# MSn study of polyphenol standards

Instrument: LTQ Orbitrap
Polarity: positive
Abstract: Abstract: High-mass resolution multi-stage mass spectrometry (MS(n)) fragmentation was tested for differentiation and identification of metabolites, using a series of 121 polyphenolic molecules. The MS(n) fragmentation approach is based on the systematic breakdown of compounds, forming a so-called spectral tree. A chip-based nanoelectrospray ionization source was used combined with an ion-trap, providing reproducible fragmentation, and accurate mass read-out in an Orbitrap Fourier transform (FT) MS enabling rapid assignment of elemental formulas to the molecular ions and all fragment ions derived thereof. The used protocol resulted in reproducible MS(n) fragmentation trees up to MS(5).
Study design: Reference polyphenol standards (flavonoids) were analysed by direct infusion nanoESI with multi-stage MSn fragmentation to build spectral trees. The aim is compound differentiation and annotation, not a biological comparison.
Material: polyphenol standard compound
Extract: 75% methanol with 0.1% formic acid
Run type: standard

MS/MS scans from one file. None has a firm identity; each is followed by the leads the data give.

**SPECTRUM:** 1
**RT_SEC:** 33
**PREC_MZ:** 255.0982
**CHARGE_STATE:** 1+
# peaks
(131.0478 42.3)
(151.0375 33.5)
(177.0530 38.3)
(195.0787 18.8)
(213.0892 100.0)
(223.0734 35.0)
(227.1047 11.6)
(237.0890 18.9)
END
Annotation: Unknown.

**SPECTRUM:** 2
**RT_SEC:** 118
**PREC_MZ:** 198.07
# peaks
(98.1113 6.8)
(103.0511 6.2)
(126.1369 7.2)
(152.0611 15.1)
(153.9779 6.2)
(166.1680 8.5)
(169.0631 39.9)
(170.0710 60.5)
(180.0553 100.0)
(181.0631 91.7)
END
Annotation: Probably not a sample metabolite as such: calcium adduct ion, CaC12H14+.

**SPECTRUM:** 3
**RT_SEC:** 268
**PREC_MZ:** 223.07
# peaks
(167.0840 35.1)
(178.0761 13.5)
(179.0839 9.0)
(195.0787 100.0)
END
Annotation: Probably not a sample metabolite as such: calcium adduct ion, CaC7H16N2O2Na+.

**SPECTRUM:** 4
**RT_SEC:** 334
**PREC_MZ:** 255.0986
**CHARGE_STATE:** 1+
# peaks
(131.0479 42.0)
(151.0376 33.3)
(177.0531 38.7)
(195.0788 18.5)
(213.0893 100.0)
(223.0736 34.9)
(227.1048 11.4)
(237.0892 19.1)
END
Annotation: Unknown.

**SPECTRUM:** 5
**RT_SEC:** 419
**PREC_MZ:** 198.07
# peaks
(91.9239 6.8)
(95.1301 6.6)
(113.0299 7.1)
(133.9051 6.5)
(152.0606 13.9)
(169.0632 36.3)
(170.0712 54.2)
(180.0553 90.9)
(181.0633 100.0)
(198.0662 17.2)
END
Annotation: Probably not a sample metabolite as such: calcium adduct ion, CaC12H14+.

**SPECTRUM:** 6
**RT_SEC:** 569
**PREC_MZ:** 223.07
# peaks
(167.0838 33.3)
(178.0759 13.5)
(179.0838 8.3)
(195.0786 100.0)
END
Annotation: Probably not a sample metabolite as such: calcium adduct ion, CaC7H16N2O2Na+.

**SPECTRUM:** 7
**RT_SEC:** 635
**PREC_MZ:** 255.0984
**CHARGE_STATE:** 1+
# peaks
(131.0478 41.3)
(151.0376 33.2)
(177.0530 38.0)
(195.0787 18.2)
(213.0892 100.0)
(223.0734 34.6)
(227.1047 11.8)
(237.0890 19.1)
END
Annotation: Unassigned.

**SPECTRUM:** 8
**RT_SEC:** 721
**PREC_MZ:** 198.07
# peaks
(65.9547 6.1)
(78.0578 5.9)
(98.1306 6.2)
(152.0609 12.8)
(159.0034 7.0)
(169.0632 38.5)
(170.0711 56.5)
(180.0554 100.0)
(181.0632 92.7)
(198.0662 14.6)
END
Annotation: Probably not a sample metabolite as such: calcium adduct ion, CaC12H14+.

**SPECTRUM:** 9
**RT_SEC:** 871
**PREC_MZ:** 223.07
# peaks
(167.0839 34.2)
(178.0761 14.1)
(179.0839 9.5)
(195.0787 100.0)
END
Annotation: Probably not a sample metabolite as such: calcium adduct ion, CaC7H16N2O2Na+.
